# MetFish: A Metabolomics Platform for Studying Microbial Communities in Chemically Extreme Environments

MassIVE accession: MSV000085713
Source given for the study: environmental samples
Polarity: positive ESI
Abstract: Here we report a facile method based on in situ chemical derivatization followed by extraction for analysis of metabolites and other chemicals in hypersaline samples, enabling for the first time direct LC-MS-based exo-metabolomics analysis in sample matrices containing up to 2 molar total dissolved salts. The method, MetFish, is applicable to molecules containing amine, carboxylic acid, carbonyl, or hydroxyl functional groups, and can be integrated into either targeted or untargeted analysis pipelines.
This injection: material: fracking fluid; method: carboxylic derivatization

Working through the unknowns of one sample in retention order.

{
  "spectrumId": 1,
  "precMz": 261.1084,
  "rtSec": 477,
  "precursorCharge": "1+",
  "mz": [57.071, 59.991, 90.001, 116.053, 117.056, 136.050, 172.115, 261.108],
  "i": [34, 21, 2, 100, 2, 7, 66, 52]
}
Composition C13H18NaO4+; not identified further. This ion alone may not settle the call. Much of the strong signal is not assigned to this ion.

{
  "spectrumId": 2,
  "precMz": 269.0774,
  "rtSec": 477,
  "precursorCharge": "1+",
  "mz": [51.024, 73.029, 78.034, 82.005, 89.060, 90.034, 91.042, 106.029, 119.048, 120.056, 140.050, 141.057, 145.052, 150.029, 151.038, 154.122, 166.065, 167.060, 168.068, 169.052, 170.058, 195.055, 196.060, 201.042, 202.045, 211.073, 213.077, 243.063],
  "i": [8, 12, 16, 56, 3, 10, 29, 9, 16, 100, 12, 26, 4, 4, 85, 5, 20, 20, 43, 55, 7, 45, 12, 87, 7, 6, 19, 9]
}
Tentative composition C12H9N6O2+. Estimated probability 0.57.
Structure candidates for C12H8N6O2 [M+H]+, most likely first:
5-(benzotriazol-1-yloxy)-2H-benzotriazol-4-ol, Oc1c(On2nnc3ccccc32)ccc2n[nH]nc12: 0.20
O=[N+]([O-])c1ccccc1N=Nn1nnc2ccccc21 (in silico): 0.07
other: 0.73

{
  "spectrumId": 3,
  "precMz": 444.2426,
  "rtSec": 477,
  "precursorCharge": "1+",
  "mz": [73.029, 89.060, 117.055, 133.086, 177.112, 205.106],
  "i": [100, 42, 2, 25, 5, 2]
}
C18H38NO11+; most likely C18H34O11 as [M+NH4]+. No structure assigned. Class: Carboxylic acids and derivatives. Estimated probability 0.81.
Structure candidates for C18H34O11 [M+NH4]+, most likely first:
O=C(O)CCOCCOCCOCCOCCOCCOCCOCCC(=O)O: 0.15
O=COCCOCCOCCOCCOCCOCCOCCOCCOC=O (in silico): 0.14
other: 0.71

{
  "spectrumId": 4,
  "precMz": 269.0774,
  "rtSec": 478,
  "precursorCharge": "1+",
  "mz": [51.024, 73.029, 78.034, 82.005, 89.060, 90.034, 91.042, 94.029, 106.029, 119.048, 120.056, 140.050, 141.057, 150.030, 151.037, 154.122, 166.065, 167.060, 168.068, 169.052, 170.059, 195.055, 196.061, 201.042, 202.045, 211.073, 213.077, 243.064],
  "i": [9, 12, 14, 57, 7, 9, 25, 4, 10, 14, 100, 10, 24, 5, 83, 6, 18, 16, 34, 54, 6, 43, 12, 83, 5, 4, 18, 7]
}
Tentative composition C12H9N6O2+. Estimated probability 0.57.
Structure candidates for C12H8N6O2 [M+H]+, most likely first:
5-(benzotriazol-1-yloxy)-2H-benzotriazol-4-ol, Oc1c(On2nnc3ccccc32)ccc2n[nH]nc12: 0.20
O=[N+]([O-])c1ccccc1N=Nn1nnc2ccccc21 (in silico): 0.07
other: 0.73

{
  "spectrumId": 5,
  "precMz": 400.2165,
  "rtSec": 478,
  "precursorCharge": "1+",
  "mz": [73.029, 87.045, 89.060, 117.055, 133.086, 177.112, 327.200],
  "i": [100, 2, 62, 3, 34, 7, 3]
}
Tentative composition C16H34NO10+. Estimated probability 0.65.
Structure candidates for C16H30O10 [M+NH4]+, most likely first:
O=C(O)CCOCCOCCOCCOCCOCCOCCC(=O)O: 0.38
O=COCCOCCOCCOCCOCCOCCOCCOC=O (in silico): 0.03
other: 0.59

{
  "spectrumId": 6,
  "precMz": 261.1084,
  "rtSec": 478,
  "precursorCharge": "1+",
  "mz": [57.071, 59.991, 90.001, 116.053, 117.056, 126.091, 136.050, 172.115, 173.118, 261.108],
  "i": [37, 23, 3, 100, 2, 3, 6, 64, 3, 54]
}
Composition C13H18NaO4+; not identified further. This ion alone may not settle the call. Much of the strong signal is not assigned to this ion.

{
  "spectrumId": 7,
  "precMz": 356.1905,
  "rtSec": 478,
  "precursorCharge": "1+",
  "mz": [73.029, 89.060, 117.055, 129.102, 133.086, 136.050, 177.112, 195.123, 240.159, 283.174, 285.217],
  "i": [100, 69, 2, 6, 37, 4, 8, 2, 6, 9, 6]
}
C14H30NO9+; most likely C14H26O9 as [M+NH4]+. No structure assigned. Estimated probability 0.74.
Structure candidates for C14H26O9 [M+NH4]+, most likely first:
O=C(O)CCOCCOCCOCCOCCOCCC(=O)O: 0.34
O=COCCOCCOCCOCCOCCOCCOC=O (in silico): 0.06
other: 0.60

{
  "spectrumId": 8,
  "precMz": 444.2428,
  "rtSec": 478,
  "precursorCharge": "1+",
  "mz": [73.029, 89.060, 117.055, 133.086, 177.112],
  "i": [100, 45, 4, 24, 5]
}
C18H38NO11+; most likely C18H34O11 as [M+NH4]+. No structure assigned. Class: Carboxylic acids and derivatives. Estimated probability 0.81.
Structure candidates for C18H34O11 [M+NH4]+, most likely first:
O=C(O)CCOCCOCCOCCOCCOCCOCCOCCC(=O)O: 0.15
O=COCCOCCOCCOCCOCCOCCOCCOCCOC=O (in silico): 0.14
other: 0.71
